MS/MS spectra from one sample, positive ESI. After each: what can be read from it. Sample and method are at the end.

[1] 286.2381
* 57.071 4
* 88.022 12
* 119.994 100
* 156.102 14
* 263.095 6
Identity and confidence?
Ion C16H32NO3+, likely [M+H]+ of C16H31NO3; structure open. Some main peaks are unassigned, so the spectrum may be mixed. tR 1658 s.

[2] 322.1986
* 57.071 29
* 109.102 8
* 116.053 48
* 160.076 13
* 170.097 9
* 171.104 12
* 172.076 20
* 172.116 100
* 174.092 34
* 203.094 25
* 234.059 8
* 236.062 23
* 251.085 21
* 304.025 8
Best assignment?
Fragments with one fitting formula: 109.102 C8H13+, 57.071 C4H9+. No confident formula. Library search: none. tR 1659 s.

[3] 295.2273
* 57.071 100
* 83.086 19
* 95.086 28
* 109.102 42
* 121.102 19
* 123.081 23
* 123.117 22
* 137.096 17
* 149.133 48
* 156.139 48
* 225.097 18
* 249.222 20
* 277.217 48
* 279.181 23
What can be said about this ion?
Ion C18H31O3+, likely [M+H]+ of C18H30O3; structure open. tR 1659 s.
Peak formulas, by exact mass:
57.071 C4H9+
83.086 C6H11+
95.086 C7H11+
109.102 C8H13+
121.102 C9H13+
123.081 C8H11O+
123.117 C9H15+
137.096 C9H13O+
149.133 C11H17+
249.222 C17H29O+ (CH2O2 lost)
277.217 C18H29O2+ (H2O lost)

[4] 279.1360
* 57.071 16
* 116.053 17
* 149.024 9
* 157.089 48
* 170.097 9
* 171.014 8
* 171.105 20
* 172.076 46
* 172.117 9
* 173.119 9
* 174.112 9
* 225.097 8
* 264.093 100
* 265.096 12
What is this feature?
Fragments with one fitting formula: 57.071 C4H9+. No confident formula. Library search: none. tR 1660 s.

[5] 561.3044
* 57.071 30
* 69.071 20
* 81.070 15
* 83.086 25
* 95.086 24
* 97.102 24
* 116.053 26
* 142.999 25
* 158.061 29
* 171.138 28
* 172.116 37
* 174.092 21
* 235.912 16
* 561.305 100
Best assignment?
Fragments with one fitting formula: 142.999 C5H3O5+, 97.102 C7H13+, 95.086 C7H11+, 83.086 C6H11+, 81.070 C6H9+, 69.071 C5H9+, 57.071 C4H9+. No confident formula. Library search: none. tR 1660 s.

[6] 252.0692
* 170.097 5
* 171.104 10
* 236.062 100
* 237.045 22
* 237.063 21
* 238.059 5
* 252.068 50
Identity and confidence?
Ion C12H14NO3S+, likely [M+H]+ of C12H13NO3S; structure open. tR 1661 s.

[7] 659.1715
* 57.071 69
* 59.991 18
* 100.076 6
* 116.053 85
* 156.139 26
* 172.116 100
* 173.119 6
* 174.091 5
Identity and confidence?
Fragments with one fitting formula: 100.076 C5H10NO+, 57.071 C4H9+. No confident formula. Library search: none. tR 1661 s.

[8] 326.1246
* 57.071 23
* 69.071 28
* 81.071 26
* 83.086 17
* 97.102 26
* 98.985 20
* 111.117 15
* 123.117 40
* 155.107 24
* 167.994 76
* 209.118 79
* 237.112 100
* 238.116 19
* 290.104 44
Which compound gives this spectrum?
Neutral losses: 2 H2O to 290.104. Ranked ion formulas (unconfirmed): C15H20NO7+ (score 0.90, explains 85%). Top candidate: [M+H]+ of C15H19NO7. If C15H20NO7+: fragment formulas: 290.104 C15H16NO5+, 237.112 C13H17O4+, 209.118 C12H17O3+, 155.107 C9H15O2+, 123.117 C9H15+, 111.117 C8H15+, 97.102 C7H13+, 83.086 C6H11+, 81.071 C6H9+, 69.071 C5H9+, 57.071 C4H9+. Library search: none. tR 1661 s.

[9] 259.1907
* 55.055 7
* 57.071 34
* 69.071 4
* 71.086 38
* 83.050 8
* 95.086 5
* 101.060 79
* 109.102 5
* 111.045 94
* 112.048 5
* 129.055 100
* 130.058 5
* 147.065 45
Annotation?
[M+H]+ of C14H26O4; probably Mono(2-ethylhexyl) adipate, CCCCC(CC)COC(=O)CCCCC(=O)O or a near isomer. tR 1662 s.
Peak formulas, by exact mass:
55.055 C4H7+
57.071 C4H9+
69.071 C5H9+
71.086 C5H11+
83.050 C5H7O+
95.086 C7H11+
101.060 C5H9O2+
109.102 C8H13+
111.045 C6H7O2+
129.055 C6H9O3+
147.065 C6H11O4+
Possible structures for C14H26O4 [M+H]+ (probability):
Mono(2-ethylhexyl) adipate, CCCCC(CC)COC(=O)CCCCC(=O)O 0.20
Diisobutyl adipate, CC(C)COC(=O)CCCCC(=O)OCC(C)C 0.04
none of these 0.76

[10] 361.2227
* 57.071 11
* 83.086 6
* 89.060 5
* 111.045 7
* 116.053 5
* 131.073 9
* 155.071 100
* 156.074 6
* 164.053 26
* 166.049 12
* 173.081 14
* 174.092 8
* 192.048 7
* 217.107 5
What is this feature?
Ranked ion formulas (unconfirmed): C18H33O7+ (score 0.52, explains 56%). Top candidate: [M+H]+ of C18H32O7. If C18H33O7+: fragment formulas: 173.081 C8H13O4+, 155.071 C8H11O3+, 111.045 C6H7O2+, 89.060 C4H9O2+, 83.086 C6H11+, 57.071 C4H9+. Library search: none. tR 1663 s.

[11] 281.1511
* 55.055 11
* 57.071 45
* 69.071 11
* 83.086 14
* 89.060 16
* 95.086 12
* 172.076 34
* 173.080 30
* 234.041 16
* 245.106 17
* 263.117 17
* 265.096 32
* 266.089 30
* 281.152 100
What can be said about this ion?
Fragments with one fitting formula: 95.086 C7H11+, 89.060 C4H9O2+, 83.086 C6H11+, 69.071 C5H9+, 57.071 C4H9+, 55.055 C4H7+. Commonly read as 89.060 (polyethylene glycol unit), though other structures fit. No confident formula. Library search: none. tR 1663 s.

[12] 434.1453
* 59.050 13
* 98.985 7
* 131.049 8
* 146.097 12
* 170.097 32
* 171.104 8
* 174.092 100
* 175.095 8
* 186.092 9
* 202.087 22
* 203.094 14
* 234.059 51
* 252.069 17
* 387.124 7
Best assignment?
Fragments with one fitting formula: 146.097 C10H12N+, 59.050 C3H7O+. Ranked ion formulas (unconfirmed): C22H28NO4S2+ (score 0.16, explains 85%). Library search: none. tR 1664 s.

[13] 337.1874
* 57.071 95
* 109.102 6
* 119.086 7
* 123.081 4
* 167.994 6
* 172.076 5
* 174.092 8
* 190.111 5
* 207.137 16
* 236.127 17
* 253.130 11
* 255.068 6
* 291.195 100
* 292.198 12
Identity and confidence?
Best ion formula, uncertain: C16H25N4O4+. tR 1664 s.
Peak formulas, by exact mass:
57.071 C4H9+
109.102 C8H13+
119.086 C9H11+
123.081 C8H11O+
172.076 C11H10NO+
207.137 C11H17N3O+•
236.127 C11H16N4O2+•
253.130 C11H17N4O3+ (C5H8O lost)

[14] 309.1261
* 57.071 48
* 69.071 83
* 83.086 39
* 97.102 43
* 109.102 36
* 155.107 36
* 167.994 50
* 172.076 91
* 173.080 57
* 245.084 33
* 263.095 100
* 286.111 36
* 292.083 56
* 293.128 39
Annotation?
Fragments with one fitting formula: 109.102 C8H13+, 97.102 C7H13+, 83.086 C6H11+, 69.071 C5H9+, 57.071 C4H9+. No confident formula. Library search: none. tR 1664 s.

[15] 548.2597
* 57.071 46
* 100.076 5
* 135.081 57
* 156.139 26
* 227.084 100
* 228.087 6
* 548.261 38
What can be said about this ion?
Fragments with one fitting formula: 100.076 C5H10NO+, 57.071 C4H9+. No confident formula. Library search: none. tR 1665 s.

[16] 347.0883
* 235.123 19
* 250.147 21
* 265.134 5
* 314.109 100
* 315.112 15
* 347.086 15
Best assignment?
Ranked ion formulas (unconfirmed): C17H19N2O2S2+ (score 0.69, explains 81%). Top candidate: [M+H]+ of C17H18N2O2S2. If C17H19N2O2S2+: peaks explained: 265.134 C17H17N2O+, 235.123 C16H15N2+. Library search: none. tR 1665 s.

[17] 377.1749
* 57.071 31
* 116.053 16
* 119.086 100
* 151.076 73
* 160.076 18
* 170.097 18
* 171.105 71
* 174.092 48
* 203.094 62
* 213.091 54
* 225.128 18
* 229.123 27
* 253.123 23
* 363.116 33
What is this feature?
Best ion formula, uncertain: C16H29N2O6S+. Another ion of the same compound would help confirm this. tR 1665 s.
Peak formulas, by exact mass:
57.071 C4H9+
116.053 C5H10NS+
119.086 C9H11+
151.076 C9H11O2+
160.076 C10H10NO+
203.094 C12H13NO2+•
225.128 C8H21N2O3S+
229.123 C15H17O2+
253.123 C9H21N2O4S+

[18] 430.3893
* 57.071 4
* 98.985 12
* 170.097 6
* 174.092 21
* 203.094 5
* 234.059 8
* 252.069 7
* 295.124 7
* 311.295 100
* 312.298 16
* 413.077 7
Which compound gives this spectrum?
Best ion formula, uncertain: C25H52NO4+. tR 1666 s.
Peak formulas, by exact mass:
57.071 C4H9+
311.295 C20H39O2+

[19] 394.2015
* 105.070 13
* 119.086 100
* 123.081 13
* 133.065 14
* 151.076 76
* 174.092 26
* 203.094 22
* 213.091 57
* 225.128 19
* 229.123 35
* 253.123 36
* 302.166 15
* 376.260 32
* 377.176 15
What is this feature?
Best ion formula, uncertain: C24H28NO4+. tR 1666 s.
Peak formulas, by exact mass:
105.070 C8H9+
119.086 C9H11+
123.081 C8H11O+
133.065 C9H9O+
151.076 C9H11O2+
203.094 C12H13NO2+•
213.091 C14H13O2+
225.128 C16H17O+
229.123 C15H17O2+
253.123 C17H17O2+
377.176 C24H25O4+ (NH3 lost)
Possible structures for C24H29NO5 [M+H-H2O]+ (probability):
COc1cc(C2NCC3(CCCC3)c3cc4c(cc32)OCCO4)cc(OC)c1OC 0.14
none of these 0.86

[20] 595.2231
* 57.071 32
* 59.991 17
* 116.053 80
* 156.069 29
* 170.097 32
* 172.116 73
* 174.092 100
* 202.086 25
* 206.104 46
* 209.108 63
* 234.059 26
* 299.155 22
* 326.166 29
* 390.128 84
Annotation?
Fragments with one fitting formula: 57.071 C4H9+. No confident formula. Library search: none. tR 1667 s.

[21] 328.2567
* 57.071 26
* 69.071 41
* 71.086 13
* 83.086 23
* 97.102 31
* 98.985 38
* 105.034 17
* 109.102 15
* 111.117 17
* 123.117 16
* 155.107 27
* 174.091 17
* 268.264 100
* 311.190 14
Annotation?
Fragments with one fitting formula: 123.117 C9H15+, 111.117 C8H15+, 109.102 C8H13+, 97.102 C7H13+, 83.086 C6H11+, 71.086 C5H11+, 69.071 C5H9+, 57.071 C4H9+. No confident formula. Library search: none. tR 1667 s.

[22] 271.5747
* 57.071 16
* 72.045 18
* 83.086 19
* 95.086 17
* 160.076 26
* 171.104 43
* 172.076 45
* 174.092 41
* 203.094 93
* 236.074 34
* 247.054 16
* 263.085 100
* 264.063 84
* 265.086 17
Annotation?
Fragments with one fitting formula: 57.071 C4H9+. No confident formula. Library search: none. tR 1668 s.

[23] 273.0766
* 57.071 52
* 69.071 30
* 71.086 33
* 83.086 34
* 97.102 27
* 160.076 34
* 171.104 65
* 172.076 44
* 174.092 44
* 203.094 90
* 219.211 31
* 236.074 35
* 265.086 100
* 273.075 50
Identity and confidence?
Fragments with one fitting formula: 71.086 C5H11+, 69.071 C5H9+, 57.071 C4H9+. No confident formula. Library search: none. tR 1668 s.

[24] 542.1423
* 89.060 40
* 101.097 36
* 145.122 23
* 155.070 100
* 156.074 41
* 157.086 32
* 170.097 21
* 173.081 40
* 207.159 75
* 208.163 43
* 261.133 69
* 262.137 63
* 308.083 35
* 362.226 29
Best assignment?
Ion C26H28N3O6S2+, likely [M+H]+ of C26H27N3O6S2; structure open. This scan alone may not settle the call. tR 1668 s.
Peak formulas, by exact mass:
101.097 C6H13O+
145.122 C8H17O2+
155.070 C8H11O3+
157.086 C8H13O3+
173.081 C8H13O4+
308.083 C14H16N2O4S+•
362.226 C23H28N3O+

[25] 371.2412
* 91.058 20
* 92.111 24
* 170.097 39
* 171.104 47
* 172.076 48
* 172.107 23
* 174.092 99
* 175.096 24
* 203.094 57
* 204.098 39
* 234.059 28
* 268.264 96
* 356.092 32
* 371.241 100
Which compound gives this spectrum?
No confident formula. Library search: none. tR 1668 s.

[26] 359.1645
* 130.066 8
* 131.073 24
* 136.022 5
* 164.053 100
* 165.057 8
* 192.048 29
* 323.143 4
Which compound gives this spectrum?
Best ion formula, uncertain: C16H27N2O5S+. tR 1668 s.
Peak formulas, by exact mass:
130.066 C9H8N+
131.073 C9H9N+•
136.022 C7H6NS+
164.053 C9H10NS+
192.048 C10H10NOS+
323.143 C16H23N2O3S+ (2 H2O lost)

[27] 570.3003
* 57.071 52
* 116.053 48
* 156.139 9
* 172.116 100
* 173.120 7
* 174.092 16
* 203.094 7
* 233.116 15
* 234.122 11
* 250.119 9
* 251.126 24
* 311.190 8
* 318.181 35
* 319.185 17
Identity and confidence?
Fragments with one fitting formula: 57.071 C4H9+. No confident formula. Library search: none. tR 1668 s.

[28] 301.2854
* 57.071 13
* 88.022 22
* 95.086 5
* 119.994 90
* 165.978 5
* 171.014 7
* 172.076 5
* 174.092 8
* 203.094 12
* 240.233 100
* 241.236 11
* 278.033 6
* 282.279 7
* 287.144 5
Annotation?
Ion C17H37N2O2+, likely [M+H]+ of C17H36N2O2; structure open. tR 1668 s.

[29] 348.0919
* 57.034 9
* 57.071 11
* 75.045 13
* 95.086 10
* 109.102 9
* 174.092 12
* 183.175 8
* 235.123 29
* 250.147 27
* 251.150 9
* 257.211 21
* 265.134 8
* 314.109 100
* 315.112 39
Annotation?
Fragments with one fitting formula: 109.102 C8H13+, 95.086 C7H11+, 75.045 C3H7O2+, 57.071 C4H9+, 57.034 C3H5O+. No confident formula. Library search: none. tR 1669 s.

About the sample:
Source given for the study: environmental samples
Method: amino acid targeted analysis
Material: fracking fluid
Title: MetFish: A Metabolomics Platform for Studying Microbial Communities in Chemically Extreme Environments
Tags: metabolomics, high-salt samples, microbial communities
